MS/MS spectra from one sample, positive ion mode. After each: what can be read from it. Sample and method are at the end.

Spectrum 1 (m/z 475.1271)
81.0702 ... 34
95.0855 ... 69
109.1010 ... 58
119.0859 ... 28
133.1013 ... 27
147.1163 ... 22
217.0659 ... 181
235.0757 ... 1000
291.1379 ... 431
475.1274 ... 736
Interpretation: Low-mass fragments fit 109.1010 C8H13+, 95.0855 C7H11+. RT = 11.5 min

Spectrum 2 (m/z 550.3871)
97.1015 ... 156 "C7H13+"
107.0857 ... 96 "C8H11+"
109.1014 ... 68 "C8H13+"
125.0963 ... 285 "C8H13O+"
135.0810 ... 92 "C9H11O+"
153.0911 ... 96 "C9H13O2+"
203.1280 ... 1000 "C10H19O4+"
245.2263 ... 101 "C18H29+"
263.2372 ... 74 "C18H31O+"
447.3485 ... 39
Interpretation: Ion formula probably C30H57KNO5+. Another ion of the same compound would help confirm this. Estimated probability 0.67. RT = 12.0 min

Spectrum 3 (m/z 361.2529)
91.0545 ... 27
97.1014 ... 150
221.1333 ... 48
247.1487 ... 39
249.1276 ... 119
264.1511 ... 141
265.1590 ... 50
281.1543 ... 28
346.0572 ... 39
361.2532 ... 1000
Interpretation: Candidate ion formulas, none certain: C26H33O+ (80% of fragment height). Assuming C26H33O+: main product ions: 265.1590 C19H21O+, 249.1276 C18H17O+, 247.1487 C19H19+, 221.1333 C17H17+, 97.1014 C7H13+, 91.0545 C7H7+. RT = 11.9 min

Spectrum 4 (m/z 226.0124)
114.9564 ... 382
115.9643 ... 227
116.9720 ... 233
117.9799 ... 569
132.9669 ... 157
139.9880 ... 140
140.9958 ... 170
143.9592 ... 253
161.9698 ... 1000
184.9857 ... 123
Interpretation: Reads as inorganic or metal-containing ion. Estimated probability 0.80. RT = 11.7 min

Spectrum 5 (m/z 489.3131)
81.0698 ... 60 "C6H9+"
95.0855 ... 88 "C7H11+"
107.0852 ... 45 "C8H11+"
109.1017 ... 64 "C8H13+"
236.2109 ... 47
265.0632 ... 335 "C13H14O4P+"
272.2304 ... 70
321.1254 ... 552 "C17H22O4P+ (C12H24 lost)"
377.1882 ... 1000 "C21H30O4P+ (C8H16 lost)"
433.2515 ... 397 "C25H38O4P+ (C4H8 lost)"
Interpretation: Ion C29H46O4P+, likely [M+H]+ of C29H45O4P; structure open. Estimated probability 0.83. RT = 11.9 min.
Candidates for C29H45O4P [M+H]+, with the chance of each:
  bis(2,4-ditert-butylphenyl) methyl phosphate, COP(=O)(Oc1ccc(C(C)(C)C)cc1C(C)(C)C)Oc1ccc(C(C)(C)C)cc1C(C)(C)C: 0.16
  something else: 0.84

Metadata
Source given for the study: environmental samples
MS platform: Q-Exactive
Preparation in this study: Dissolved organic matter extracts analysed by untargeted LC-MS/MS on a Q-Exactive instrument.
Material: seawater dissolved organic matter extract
Method: Q-Exactive LC-MS/MS
Dataset: DOM Scripps Pier - 02162016
Keywords: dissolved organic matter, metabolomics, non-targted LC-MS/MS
